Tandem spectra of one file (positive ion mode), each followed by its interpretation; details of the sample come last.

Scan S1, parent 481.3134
481.3137 100 C25H46NaO7+ (precursor)
421.2919 18 C23H42NaO5+ loss of C2H4O2
323.2554 11 C18H36NaO3+
247.8532 3
236.2721 3
216.0849 3
117.0548 4 C5H9O3+
72.9543 3
71.9598 3
55.8908 3
Interpretation: Likely formula C25H46O7 ([M+Na]+, ion C25H46NaO7+). This ion alone may not settle the call. Estimated probability 0.82. Eluted at 24.7 min.

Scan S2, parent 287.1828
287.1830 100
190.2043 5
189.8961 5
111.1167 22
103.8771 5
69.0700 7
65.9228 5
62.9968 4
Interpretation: Candidate ion formulas, none certain: C19H27S+ 0.10. Small ions: 111.1167 C8H15+, 69.0700 C5H9+. Eluted at 24.8 min.

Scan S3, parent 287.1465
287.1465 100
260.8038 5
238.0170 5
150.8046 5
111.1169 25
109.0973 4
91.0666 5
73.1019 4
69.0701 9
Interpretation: Small ions: 111.1169 C8H15+, 69.0701 C5H9+. Eluted at 24.8 min.

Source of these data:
Run type: blank
Method: laboratory 24
Project: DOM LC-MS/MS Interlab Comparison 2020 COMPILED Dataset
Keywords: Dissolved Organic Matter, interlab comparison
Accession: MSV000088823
